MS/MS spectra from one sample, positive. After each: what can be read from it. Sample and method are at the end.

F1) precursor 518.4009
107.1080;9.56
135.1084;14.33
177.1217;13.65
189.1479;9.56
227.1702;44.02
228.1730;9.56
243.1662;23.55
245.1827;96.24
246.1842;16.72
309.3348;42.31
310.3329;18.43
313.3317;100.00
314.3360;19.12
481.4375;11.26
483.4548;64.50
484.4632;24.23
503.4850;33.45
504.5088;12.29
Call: Best ion formula, uncertain: C28H56NO7+. A better scan would help confirm this. Some main peaks are unassigned, so the spectrum may be mixed. Elutes at 7.8 min.

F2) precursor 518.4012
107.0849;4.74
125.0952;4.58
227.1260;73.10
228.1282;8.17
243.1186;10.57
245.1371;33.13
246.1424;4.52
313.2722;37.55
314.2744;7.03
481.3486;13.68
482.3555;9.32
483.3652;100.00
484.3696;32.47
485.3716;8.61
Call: Best ion formula, uncertain: C28H56NO7+. Elutes at 7.8 min.
Peak formulas, by exact mass: m/z 483.3652 C28H51O6+; m/z 313.2722 C19H37O3+; m/z 245.1371 C12H21O5+; m/z 243.1186 C12H19O5+; m/z 227.1260 C12H19O4+; m/z 125.0952 C8H13O+; m/z 107.0849 C8H11+

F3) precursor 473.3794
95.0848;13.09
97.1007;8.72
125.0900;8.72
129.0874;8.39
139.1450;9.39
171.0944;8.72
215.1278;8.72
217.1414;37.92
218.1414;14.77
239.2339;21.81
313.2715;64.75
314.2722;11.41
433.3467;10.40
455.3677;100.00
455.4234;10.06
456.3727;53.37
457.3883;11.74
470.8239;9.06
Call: Best ion formula, uncertain: C27H53O6+. Elutes at 7.9 min.
Peak formulas, by exact mass: m/z 455.3677 C27H51O5+; m/z 433.3467 C24H49O6+; m/z 313.2715 C19H37O3+; m/z 239.2339 C16H31O+; m/z 217.1414 C11H21O4+; m/z 215.1278 C11H19O4+; m/z 97.1007 C7H13+; m/z 95.0848 C7H11+

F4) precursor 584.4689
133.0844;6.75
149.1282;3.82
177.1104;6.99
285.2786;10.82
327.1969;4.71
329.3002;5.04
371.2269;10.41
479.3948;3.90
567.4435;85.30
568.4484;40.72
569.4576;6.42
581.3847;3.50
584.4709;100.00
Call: C30H66NO9+; most likely C30H62O9 as [M+NH4]+. No structure assigned. Elutes at 7.3 min.
Candidates for C30H62O9 [M+NH4]+, with the chance of each: CCCCCCCCCCCCCCOCCOCCOCCOCCOCCOCCOCCOCCO 0.51; none of these 0.49
Peak formulas, by exact mass: m/z 584.4709 C30H66NO9+ (precursor); m/z 567.4435 C30H63O9+; m/z 479.3948 C26H55O7+; m/z 371.2269 C16H35O9+; m/z 327.1969 C14H31O8+; m/z 285.2786 C18H37O2+; m/z 177.1104 C8H17O4+; m/z 133.0844 C6H13O3+

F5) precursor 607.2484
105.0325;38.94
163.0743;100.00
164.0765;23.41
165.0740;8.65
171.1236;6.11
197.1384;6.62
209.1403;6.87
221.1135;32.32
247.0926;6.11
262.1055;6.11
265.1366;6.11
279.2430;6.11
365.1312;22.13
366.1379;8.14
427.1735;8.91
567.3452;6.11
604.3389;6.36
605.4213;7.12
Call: Best ion formula, uncertain: C34H39O10+. This ion alone may not settle the call. Elutes at 7.0 min.
Peak formulas, by exact mass: m/z 427.1735 C24H27O7+; m/z 247.0926 C14H15O4+; m/z 221.1135 C13H17O3+; m/z 165.0740 C6H13O5+; m/z 163.0743 C10H11O2+; m/z 105.0325 C7H5O+

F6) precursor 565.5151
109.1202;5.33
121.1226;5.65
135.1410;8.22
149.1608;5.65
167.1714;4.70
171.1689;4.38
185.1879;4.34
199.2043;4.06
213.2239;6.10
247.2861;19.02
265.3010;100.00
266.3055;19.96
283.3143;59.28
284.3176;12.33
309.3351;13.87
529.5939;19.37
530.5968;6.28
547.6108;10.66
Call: Best ion formula, uncertain: C36H69O4+. A better scan would help confirm this. Some main peaks are unassigned, so the spectrum may be mixed. Elutes at 7.8 min.

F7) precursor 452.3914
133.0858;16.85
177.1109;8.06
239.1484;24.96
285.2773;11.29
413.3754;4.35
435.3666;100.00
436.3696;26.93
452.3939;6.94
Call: [M+NH4]+ of C24H50O6; a weak lead is CCCCCCCCCCCCCCOCCOCCOCCOCCOCCO or something close to it. Elutes at 7.4 min.
Candidates for C24H50O6 [M+NH4]+, with the chance of each: CCCCCCCCCCCCCCOCCOCCOCCOCCOCCO 0.64; none of these 0.36
Peak formulas, by exact mass: m/z 452.3939 C24H54NO6+ (precursor); m/z 435.3666 C24H51O6+; m/z 239.1484 C10H23O6+

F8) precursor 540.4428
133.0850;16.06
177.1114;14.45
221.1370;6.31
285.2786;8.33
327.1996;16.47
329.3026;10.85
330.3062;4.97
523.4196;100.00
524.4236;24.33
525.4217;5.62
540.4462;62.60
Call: [M+NH4]+ of C28H58O8; a weak lead is CCCCCCCCCCCCCCOCCOCCOCCOCCOCCOCCOCCO or something close to it. Elutes at 7.3 min.
Candidates for C28H58O8 [M+NH4]+, with the chance of each: CCCCCCCCCCCCCCOCCOCCOCCOCCOCCOCCOCCO 0.64; none of these 0.36
Peak formulas, by exact mass: m/z 540.4462 C28H62NO8+ (precursor); m/z 523.4196 C28H59O8+; m/z 327.1996 C14H31O8+; m/z 285.2786 C18H37O2+

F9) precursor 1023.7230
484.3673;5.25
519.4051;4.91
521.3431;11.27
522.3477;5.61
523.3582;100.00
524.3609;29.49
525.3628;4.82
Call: Best ion formula, uncertain: C56H104NaO14+. Some main peaks are unassigned, so the spectrum may be mixed. Elutes at 7.8 min.

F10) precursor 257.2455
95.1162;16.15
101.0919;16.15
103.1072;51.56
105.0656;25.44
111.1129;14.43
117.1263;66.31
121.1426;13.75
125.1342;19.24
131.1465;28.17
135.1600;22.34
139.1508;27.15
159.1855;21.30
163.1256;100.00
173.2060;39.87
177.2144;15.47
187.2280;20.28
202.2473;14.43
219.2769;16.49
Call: Ion formula C16H33O2+; adduct and structure open. A better scan would help confirm this. Some main peaks are unassigned, so the spectrum may be mixed. Elutes at 7.7 min.

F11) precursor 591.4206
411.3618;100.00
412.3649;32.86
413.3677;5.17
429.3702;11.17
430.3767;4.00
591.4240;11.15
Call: [M+H]+ of C35H58O7; a weak lead is CCC(CCC(C)C1CCC2C3C(=O)C=C4CC(OC5OC(CO)C(O)C(O)C5O)CCC4(C)C3CCC12C)C(C)C or something close to it. Class: Steroids and steroid derivatives. Elutes at 7.2 min.
Candidates for C35H58O7 [M+H]+, with the chance of each: CCC(CCC(C)C1CCC2C3C(=O)C=C4CC(OC5OC(CO)C(O)C(O)C5O)CCC4(C)C3CCC12C)C(C)C 0.60; none of these 0.40
Peak formulas, by exact mass: m/z 591.4240 C35H59O7+ (precursor); m/z 429.3702 C29H49O2+; m/z 411.3618 C29H47O+

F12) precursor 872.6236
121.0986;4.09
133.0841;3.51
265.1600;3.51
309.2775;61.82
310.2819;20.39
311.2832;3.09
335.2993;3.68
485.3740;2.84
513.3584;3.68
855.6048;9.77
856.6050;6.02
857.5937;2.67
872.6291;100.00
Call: C44H90NO15+; most likely C44H86O15 as [M+NH4]+. No structure assigned. A better scan would help confirm this. Elutes at 7.6 min.
Candidates for C44H86O15 [M+NH4]+, with the chance of each: CCCCCCCCC=CCCCCCCCC(=O)OCCOCCOCCOCCOCCOCCOCCOCCOCCOCCOCCOCCOCCO (in silico) 0.14; none of these 0.86
Peak formulas, by exact mass: m/z 872.6291 C44H90NO15+ (precursor); m/z 855.6048 C44H87O15+; m/z 513.3584 C25H53O10+; m/z 309.2775 C20H37O2+; m/z 133.0841 C6H13O3+; m/z 121.0986 C9H13+

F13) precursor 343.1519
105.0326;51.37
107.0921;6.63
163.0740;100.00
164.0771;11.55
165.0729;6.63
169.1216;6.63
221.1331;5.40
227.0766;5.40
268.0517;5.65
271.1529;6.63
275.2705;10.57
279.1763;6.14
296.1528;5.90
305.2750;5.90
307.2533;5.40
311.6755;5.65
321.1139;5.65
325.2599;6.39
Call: [M+H]+ of C20H22O5; probably Di(propylene glycol) dibenzoate, CC(COCC(C)OC(=O)c1ccccc1)OC(=O)c1ccccc1 or a near isomer. Class: Benzene and substituted derivatives. Elutes at 7.0 min.
Candidates for C20H22O5 [M+H]+, with the chance of each: Di(propylene glycol) dibenzoate, CC(COCC(C)OC(=O)c1ccccc1)OC(=O)c1ccccc1 0.43; 3-(3-benzoyloxypropoxy)propyl benzoate, O=C(OCCCOCCCOC(=O)c1ccccc1)c1ccccc1 0.10; 2-(2-benzoyloxypropoxy)propyl benzoate, CC(COC(=O)c1ccccc1)OCC(C)OC(=O)c1ccccc1 0.08; none of these 0.39
Peak formulas, by exact mass: m/z 221.1331 C17H17+; m/z 169.1216 C10H17O2+; m/z 165.0729 C6H13O5+; m/z 163.0740 C10H11O2+; m/z 105.0326 C7H5O+

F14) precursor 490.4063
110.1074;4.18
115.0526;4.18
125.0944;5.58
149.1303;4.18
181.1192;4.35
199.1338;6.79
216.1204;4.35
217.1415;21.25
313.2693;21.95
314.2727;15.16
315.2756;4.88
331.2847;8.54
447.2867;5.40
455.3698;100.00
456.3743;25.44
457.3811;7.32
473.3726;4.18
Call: Best ion formula, uncertain: C27H56NO6+. Elutes at 7.9 min.
Peak formulas, by exact mass: m/z 455.3698 C27H51O5+; m/z 331.2847 C19H39O4+; m/z 313.2693 C19H37O3+; m/z 217.1415 C11H21O4+; m/z 216.1204 C10H18NO4+; m/z 181.1192 C11H17O2+; m/z 149.1303 C11H17+; m/z 125.0944 C8H13O+; m/z 115.0526 C9H7+

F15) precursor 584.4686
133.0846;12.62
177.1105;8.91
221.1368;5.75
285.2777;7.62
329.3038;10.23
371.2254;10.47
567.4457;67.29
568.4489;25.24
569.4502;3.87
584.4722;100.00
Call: [M+NH4]+ of C30H62O9; a weak lead is CCCCCCCCCCCCCCOCCOCCOCCOCCOCCOCCOCCOCCO or something close to it. Elutes at 7.3 min.
Candidates for C30H62O9 [M+NH4]+, with the chance of each: CCCCCCCCCCCCCCOCCOCCOCCOCCOCCOCCOCCOCCO 0.52; none of these 0.48
Peak formulas, by exact mass: m/z 584.4722 C30H66NO9+ (precursor); m/z 567.4457 C30H63O9+; m/z 371.2254 C16H35O9+; m/z 285.2777 C18H37O2+; m/z 221.1368 C10H21O5+; m/z 177.1105 C8H17O4+; m/z 133.0846 C6H13O3+

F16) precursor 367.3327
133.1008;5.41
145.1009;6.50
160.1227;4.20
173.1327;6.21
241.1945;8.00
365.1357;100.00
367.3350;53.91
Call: Best ion formula, uncertain: C27H43+. A better scan would help confirm this. Some main peaks are unassigned, so the spectrum may be mixed. Elutes at 8.0 min.

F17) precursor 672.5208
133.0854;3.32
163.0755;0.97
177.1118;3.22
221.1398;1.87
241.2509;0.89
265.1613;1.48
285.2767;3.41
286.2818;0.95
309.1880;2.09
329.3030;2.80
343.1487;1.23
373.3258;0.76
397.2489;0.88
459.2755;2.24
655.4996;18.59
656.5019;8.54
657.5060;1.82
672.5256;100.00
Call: C34H74NO11+; most likely C34H70O11 as [M+NH4]+. No structure assigned. Elutes at 7.3 min.
Candidates for C34H70O11 [M+NH4]+, with the chance of each: CCCCCCCCCCCCCCOCCOCCOCCOCCOCCOCCOCCOCCOCCOCCO 0.45; none of these 0.55
Peak formulas, by exact mass: m/z 672.5256 C34H74NO11+ (precursor); m/z 655.4996 C34H71O11+; m/z 459.2755 C20H43O11+; m/z 329.3030 C20H41O3+; m/z 309.1880 C14H29O7+; m/z 285.2767 C18H37O2+; m/z 265.1613 C12H25O6+; m/z 241.2509 C16H33O+; m/z 177.1118 C8H17O4+; m/z 163.0755 C10H11O2+; m/z 133.0854 C6H13O3+

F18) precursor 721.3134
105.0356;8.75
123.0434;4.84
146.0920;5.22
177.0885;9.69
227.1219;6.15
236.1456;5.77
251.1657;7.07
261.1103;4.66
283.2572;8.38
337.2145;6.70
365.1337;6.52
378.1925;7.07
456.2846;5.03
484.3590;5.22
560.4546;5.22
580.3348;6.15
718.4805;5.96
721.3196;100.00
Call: C38H50NaO12+; most likely C38H50O12 as [M+Na]+. No structure assigned. A better scan would help confirm this. Elutes at 7.3 min.
Peak formulas, by exact mass: m/z 721.3196 C38H50NaO12+ (precursor); m/z 251.1657 C15H23O3+; m/z 227.1219 C10H20NaO4+; m/z 123.0434 C7H7O2+

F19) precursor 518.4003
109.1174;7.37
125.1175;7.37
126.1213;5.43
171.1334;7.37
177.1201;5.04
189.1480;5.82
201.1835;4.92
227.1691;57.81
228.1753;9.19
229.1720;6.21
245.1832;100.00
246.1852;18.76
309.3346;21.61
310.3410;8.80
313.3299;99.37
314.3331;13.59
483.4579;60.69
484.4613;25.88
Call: Best ion formula, uncertain: C28H56NO7+. A better scan would help confirm this. Some main peaks are unassigned, so the spectrum may be mixed. Elutes at 7.8 min.

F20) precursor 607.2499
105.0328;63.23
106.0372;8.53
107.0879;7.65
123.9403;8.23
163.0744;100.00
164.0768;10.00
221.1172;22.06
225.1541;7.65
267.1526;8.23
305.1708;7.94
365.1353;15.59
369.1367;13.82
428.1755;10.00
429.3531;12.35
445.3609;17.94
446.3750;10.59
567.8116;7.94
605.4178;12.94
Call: Best ion formula, uncertain: C34H39O10+. This ion alone may not settle the call. Elutes at 7.0 min.
Peak formulas, by exact mass: m/z 365.1353 C22H21O5+; m/z 305.1708 C18H25O4+; m/z 221.1172 C13H17O3+; m/z 163.0744 C10H11O2+; m/z 105.0328 C7H5O+

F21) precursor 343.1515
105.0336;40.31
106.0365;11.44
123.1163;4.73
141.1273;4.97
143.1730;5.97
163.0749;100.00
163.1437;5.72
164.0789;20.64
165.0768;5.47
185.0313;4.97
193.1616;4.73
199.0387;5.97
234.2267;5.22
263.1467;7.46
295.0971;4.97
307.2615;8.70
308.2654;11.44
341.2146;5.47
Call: [M+H]+ of C20H22O5; probably Di(propylene glycol) dibenzoate, CC(COCC(C)OC(=O)c1ccccc1)OC(=O)c1ccccc1 or a near isomer. Elutes at 6.9 min.
Candidates for C20H22O5 [M+H]+, with the chance of each: Di(propylene glycol) dibenzoate, CC(COCC(C)OC(=O)c1ccccc1)OC(=O)c1ccccc1 0.30; 2-(2-benzoyloxypropoxy)propyl benzoate, CC(COC(=O)c1ccccc1)OCC(C)OC(=O)c1ccccc1 0.11; 3-(3-benzoyloxypropoxy)propyl benzoate, O=C(OCCCOCCCOC(=O)c1ccccc1)c1ccccc1 0.10; 2-(1-benzoyloxypropan-2-yloxy)propyl benzoate, CC(COC(=O)c1ccccc1)OC(C)COC(=O)c1ccccc1 0.09; none of these 0.40
Peak formulas, by exact mass: m/z 295.0971 C18H15O4+; m/z 199.0387 C12H7O3+; m/z 163.0749 C10H11O2+; m/z 141.1273 C9H17O+; m/z 123.1163 C9H15+; m/z 105.0336 C7H5O+

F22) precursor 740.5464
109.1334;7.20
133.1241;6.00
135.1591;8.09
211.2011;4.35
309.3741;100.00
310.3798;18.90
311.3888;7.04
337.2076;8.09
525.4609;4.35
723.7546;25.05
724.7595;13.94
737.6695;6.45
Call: Best ion formula, uncertain: C38H78NO12+. A better scan would help confirm this. Some main peaks are unassigned, so the spectrum may be mixed. Elutes at 7.7 min.

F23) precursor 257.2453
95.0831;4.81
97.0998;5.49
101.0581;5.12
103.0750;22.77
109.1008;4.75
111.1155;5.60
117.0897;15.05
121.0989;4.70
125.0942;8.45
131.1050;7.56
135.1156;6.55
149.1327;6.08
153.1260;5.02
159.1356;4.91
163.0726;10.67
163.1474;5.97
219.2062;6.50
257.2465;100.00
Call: C16H33O2+; most likely C16H32O2 as [M+H]+. No structure assigned. Elutes at 7.6 min.
Candidates for C16H32O2 [M+H]+, with the chance of each: Methyl pentadecanoate, CCCCCCCCCCCCCCC(=O)OC 0.47; none of these 0.53
Peak formulas, by exact mass: m/z 257.2465 C16H33O2+ (precursor); m/z 159.1356 C9H19O2+; m/z 135.1156 C10H15+; m/z 131.1050 C7H15O2+; m/z 125.0942 C8H13O+; m/z 121.0989 C9H13+; m/z 117.0897 C6H13O2+; m/z 111.1155 C8H15+; m/z 109.1008 C8H13+; m/z 103.0750 C5H11O2+; m/z 101.0581 C5H9O2+; m/z 97.0998 C7H13+

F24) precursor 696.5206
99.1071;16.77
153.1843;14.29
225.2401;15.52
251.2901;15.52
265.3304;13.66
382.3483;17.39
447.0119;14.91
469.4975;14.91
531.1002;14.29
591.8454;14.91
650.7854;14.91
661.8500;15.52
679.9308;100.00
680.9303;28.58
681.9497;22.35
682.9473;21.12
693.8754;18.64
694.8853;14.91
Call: Ion formula C36H74NO11+; adduct and structure open. A better scan would help confirm this. Elutes at 7.7 min.

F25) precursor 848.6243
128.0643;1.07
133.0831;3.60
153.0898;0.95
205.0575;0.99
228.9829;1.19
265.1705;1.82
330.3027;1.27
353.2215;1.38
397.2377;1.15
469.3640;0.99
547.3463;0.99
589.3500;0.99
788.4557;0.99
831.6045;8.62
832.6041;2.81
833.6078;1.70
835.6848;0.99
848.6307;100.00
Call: Ion formula C42H90NO15+; adduct and structure open. A better scan would help confirm this. Elutes at 7.2 min.

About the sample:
Species: Homo sapiens
MS platform: maXis
Material: skin swab
Data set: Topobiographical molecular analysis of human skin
